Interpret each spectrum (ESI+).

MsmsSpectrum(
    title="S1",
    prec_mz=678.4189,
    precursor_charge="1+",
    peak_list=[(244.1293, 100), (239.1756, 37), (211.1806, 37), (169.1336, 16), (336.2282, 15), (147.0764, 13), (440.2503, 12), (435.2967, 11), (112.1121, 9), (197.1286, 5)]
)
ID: Ion formula probably C33H56N7O8+. Elutes at 285 s.
Peaks: 112.1121 = C7H14N+ | 147.0764 = C5H11N2O3+ | 169.1336 = C9H17N2O+ | 197.1286 = C10H17N2O2+ | 211.1806 = C12H23N2O+ | 239.1756 = C13H23N2O2+ | 244.1293 = C10H18N3O4+ | 336.2282 = C18H30N3O3+ | 440.2503 = C20H34N5O6+

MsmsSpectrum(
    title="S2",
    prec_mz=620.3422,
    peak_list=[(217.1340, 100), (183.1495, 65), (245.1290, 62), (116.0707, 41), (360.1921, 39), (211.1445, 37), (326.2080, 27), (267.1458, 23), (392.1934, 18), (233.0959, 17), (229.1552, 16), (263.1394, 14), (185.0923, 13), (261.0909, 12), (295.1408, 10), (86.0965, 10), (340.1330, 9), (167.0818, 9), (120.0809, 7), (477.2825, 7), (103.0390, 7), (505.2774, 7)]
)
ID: Ion formula probably C29H46N7O8+. This ion alone may not settle the call. Elutes at 285 s.
Peaks: 86.0965 = C5H12N+ | 103.0390 = C4H7O3+ | 116.0707 = C5H10NO2+ | 120.0809 = C8H10N+ | 167.0818 = C8H11N2O2+ | 183.1495 = C10H19N2O+ | 185.0923 = C8H13N2O3+ | 211.1445 = C11H19N2O2+ | 217.1340 = C13H17N2O+ | 229.1552 = C11H21N2O3+ | 233.0959 = C17H13O+ | 245.1290 = C14H17N2O2+ | 261.0909 = C18H13O2+ | 263.1394 = C14H19N2O3+ | 267.1458 = C12H19N4O3+ | 295.1408 = C13H19N4O4+ | 340.1330 = C23H18NO2+ | 360.1921 = C19H26N3O4+ | 392.1934 = C18H26N5O5+ | 477.2825 = C23H37N6O5+ | 505.2774 = C24H37N6O6+

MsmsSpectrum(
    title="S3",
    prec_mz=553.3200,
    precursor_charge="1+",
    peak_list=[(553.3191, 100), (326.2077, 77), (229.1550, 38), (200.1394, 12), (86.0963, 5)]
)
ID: Likely formula C24H50O12 ([M+Na]+, ion C24H50NaO12+). This ion alone may not settle the call. Elutes at 283 s.

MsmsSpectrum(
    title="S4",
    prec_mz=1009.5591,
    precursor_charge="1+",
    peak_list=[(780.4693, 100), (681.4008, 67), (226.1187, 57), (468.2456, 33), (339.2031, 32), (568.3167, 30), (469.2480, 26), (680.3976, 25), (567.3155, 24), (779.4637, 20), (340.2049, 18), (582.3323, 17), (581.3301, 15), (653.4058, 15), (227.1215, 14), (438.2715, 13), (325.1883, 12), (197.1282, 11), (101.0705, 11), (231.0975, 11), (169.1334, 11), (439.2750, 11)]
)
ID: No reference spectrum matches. No formula scored well. Low-mass fragments fit 169.1334 C9H17N2O+, 101.0705 C4H9N2O+. Elutes at 286 s.

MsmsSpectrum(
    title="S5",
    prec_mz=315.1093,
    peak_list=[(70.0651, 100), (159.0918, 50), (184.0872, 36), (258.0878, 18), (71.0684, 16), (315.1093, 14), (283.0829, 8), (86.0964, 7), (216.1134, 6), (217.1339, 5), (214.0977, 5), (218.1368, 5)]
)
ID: Likely formula C15H14N4O4 ([M+H]+, ion C15H15N4O4+). This scan alone may not settle the call. Elutes at 285 s.
Peaks: 70.0651 = C4H8N+ | 159.0918 = C10H11N2+ | 184.0872 = C11H10N3+ | 214.0977 = C12H12N3O+ | 216.1134 = C12H14N3O+ | 258.0878 = C13H12N3O3+ | 283.0829 = C14H11N4O3+ | 315.1093 = C15H15N4O4+ precursor

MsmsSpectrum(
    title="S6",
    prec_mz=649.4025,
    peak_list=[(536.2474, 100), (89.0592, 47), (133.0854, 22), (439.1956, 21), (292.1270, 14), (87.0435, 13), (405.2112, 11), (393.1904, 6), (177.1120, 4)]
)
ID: Ion formula probably C29H61O15+. Elutes at 286 s.

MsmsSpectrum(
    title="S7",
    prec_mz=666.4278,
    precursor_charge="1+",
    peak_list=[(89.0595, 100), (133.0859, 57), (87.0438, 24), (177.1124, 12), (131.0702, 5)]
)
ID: Likely formula C29H60O15 ([M+NH4]+, ion C29H64NO15+). Elutes at 286 s.
Peaks: 87.0438 = C4H7O2+ | 89.0595 = C4H9O2+ | 131.0702 = C6H11O3+ | 177.1124 = C8H17O4+
Ranked candidates for C29H60O15 [M+NH4]+: COCCOCCOCCOCCOCCOCCOCCOCCOCCOCCOCCOCCOCCOCCO, p=16% | OCCOCCOCCOCCOCCOCCOCCCOCCOCCOCCOCCOCCOCCOCCO (in silico), p=6% | not listed, p=78%

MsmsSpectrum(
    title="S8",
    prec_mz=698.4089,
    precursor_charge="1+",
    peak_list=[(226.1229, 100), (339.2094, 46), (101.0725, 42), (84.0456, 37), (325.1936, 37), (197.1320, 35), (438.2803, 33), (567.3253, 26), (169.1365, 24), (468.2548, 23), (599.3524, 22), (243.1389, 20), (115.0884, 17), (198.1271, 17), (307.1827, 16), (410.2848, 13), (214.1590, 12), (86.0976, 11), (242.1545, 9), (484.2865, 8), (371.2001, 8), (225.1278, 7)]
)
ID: Likely formula C32H55N7O10 ([M+H]+, ion C32H56N7O10+). This scan alone may not settle the call. Elutes at 285 s.
Peaks: 197.1320 = C15H17+ | 198.1271 = C14H16N+ | 214.1590 = C15H20N+ | 225.1278 = C16H17O+ | 226.1229 = C15H16NO+ | 242.1545 = C16H20NO+ | 243.1389 = C16H19O2+ | 371.2001 = C26H27O2+ | 438.2803 = C19H40N3O8+ | 468.2548 = C19H38N3O10+ | 567.3253 = C27H45N5O8+•

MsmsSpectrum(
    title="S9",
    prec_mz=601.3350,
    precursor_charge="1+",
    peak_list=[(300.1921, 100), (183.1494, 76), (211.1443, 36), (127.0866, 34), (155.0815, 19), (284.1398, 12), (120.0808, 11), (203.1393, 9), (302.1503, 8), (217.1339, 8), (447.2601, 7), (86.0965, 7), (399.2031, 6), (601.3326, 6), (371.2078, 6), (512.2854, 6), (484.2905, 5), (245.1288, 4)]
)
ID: Likely formula C30H44N6O7 ([M+H]+, ion C30H45N6O7+). Likely class: Polypeptides. This scan alone may not settle the call. Elutes at 284 s.
Peaks: 86.0965 = C5H12N+ | 120.0808 = C8H10N+ | 127.0866 = C6H11N2O+ | 155.0815 = C7H11N2O2+ | 183.1494 = C10H19N2O+ | 203.1393 = C9H19N2O3+ | 211.1443 = C11H19N2O2+ | 217.1339 = C13H17N2O+ | 245.1288 = C14H17N2O2+ | 284.1398 = C16H18N3O2+ | 300.1921 = C14H26N3O4+ | 302.1503 = C16H20N3O3+ | 399.2031 = C21H27N4O4+ | 447.2601 = C23H35N4O5+ | 484.2905 = C26H38N5O4+ | 512.2854 = C27H38N5O5+ | 601.3326 = C30H45N6O7+ precursor
Ranked candidates for C30H44N6O7 [M+H]+: CC(C)CC(NC(=O)C1CCCN1C(=O)C(Cc1ccccc1)NC(=O)C1CCCN1C(=O)CN)C(=O)NC(C)C(=O)O (in silico), p=7% | CCC(C)C(NC(=O)C1CCCN1C(=O)C(Cc1ccccc1)NC(=O)C1CCCN1C(=O)CN)C(=O)NC(C)C(=O)O (in silico), p=3% | not listed, p=90%

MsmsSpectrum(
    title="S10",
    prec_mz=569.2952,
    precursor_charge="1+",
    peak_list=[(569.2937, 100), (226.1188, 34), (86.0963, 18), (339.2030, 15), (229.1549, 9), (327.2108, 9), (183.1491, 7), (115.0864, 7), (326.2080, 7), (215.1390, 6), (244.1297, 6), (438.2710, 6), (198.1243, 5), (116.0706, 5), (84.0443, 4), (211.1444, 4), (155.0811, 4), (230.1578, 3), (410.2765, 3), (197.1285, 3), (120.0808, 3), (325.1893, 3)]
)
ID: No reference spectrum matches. No formula scored well. Low-mass fragments fit 120.0808 C8H10N+, 116.0706 C5H10NO2+, 115.0864 C5H11N2O+, 86.0963 C5H12N+, 84.0443 C4H6NO+. Often a marker: 86.0963 (leucine or isoleucine immonium); isomers are possible. Elutes at 285 s.

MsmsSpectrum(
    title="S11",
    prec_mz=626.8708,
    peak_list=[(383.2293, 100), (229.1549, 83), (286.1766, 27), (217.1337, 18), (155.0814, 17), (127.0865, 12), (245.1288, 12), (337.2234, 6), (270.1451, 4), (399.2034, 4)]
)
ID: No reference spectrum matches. No formula scored well. Low-mass fragments fit 155.0814 C7H11N2O2+, 127.0865 C6H11N2O+. Elutes at 285 s.

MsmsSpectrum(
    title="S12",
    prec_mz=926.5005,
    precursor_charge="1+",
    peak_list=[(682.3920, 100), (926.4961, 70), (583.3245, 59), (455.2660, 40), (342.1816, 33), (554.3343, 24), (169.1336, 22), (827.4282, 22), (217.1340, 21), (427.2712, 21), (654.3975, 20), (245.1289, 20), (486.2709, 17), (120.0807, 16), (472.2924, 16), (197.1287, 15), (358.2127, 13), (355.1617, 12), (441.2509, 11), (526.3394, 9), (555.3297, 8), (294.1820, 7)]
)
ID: [M+H]+ of C45H67N9O12; a weak lead is CCC(C)C(NC(=O)C(Cc1ccccc1)NC(=O)C1CCCN1C(=O)C1CCCN1C(=O)C(N)C(C)C)C(=O)NC(CCC(N)=O)C(=O)N1CCCC1C(=O)NC(CCC(=O)O)C(=O)O or something close to it. Elutes at 287 s.
Peaks: 120.0807 = C8H10N+ | 169.1336 = C9H17N2O+ | 197.1287 = C10H17N2O2+ | 217.1340 = C13H17N2O+ | 245.1289 = C14H17N2O2+ | 294.1820 = C15H24N3O3+ | 342.1816 = C19H24N3O3+ | 358.2127 = C20H28N3O3+ | 427.2712 = C24H35N4O3+ | 827.4282 = C40H59N8O11+ | 926.4961 = C45H68N9O12+ precursor

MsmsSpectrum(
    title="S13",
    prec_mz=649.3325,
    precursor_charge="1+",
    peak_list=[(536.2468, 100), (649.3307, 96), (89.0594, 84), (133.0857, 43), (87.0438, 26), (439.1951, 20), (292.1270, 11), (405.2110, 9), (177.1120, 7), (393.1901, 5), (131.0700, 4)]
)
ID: [M+Na]+ of C32H46N6O7; a weak lead is Isoleucine, L-prolyl-phenylalanyl-prolylglycyl-prolyl-, CCC(C)C(NC(=O)C1CCCN1C(=O)CNC(=O)C1CCCN1C(=O)C(Cc1ccccc1)NC(=O)C1CCCN1)C(=O)O or something close to it. This scan alone may not settle the call. Elutes at 284 s.
Peaks: 87.0438 = C4H7O2+ | 131.0700 = C6H11O3+ | 292.1270 = C12H19N3NaO4+ | 536.2468 = C26H35N5NaO6+ | 649.3307 = C32H46N6NaO7+ precursor
Ranked candidates for C32H46N6O7 [M+Na]+: Isoleucine, L-prolyl-phenylalanyl-prolylglycyl-prolyl-, CCC(C)C(NC(=O)C1CCCN1C(=O)CNC(=O)C1CCCN1C(=O)C(Cc1ccccc1)NC(=O)C1CCCN1)C(=O)O, p=59% | not listed, p=41%

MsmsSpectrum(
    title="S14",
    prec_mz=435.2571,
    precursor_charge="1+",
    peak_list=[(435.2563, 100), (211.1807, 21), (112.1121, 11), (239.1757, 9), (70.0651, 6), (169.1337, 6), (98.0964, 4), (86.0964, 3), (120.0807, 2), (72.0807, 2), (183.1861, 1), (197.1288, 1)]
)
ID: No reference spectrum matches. Tentative formulas, best first: C17H35N6O7+ (score 0.42, explains 100%). Low-mass fragments fit 169.1337 C9H17N2O+, 120.0807 C8H10N+, 112.1121 C7H14N+, 98.0964 C6H12N+, 86.0964 C5H12N+, 72.0807 C4H10N+, 70.0651 C4H8N+. Often a marker: 70.0651 (proline immonium); isomers are possible. Elutes at 284 s.

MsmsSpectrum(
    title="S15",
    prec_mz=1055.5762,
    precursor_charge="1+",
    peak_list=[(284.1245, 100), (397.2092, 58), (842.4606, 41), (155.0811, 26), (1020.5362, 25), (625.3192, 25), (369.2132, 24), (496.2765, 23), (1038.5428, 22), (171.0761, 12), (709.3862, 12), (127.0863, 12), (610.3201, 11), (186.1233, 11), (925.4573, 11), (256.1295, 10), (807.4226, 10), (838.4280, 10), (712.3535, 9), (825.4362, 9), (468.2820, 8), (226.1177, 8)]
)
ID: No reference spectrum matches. No formula scored well. Neutral losses: H2O + NH3 to 1020.5362. Low-mass fragments fit 171.0761 C7H11N2O3+, 127.0863 C6H11N2O+. Elutes at 286 s.

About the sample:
Organism: Escherichia coli
Acquired on: Orbitrap ID-X
Sample: medium: M20; method: Orbitrap ID-X LC-MS/MS; extract: XAD resin
Title: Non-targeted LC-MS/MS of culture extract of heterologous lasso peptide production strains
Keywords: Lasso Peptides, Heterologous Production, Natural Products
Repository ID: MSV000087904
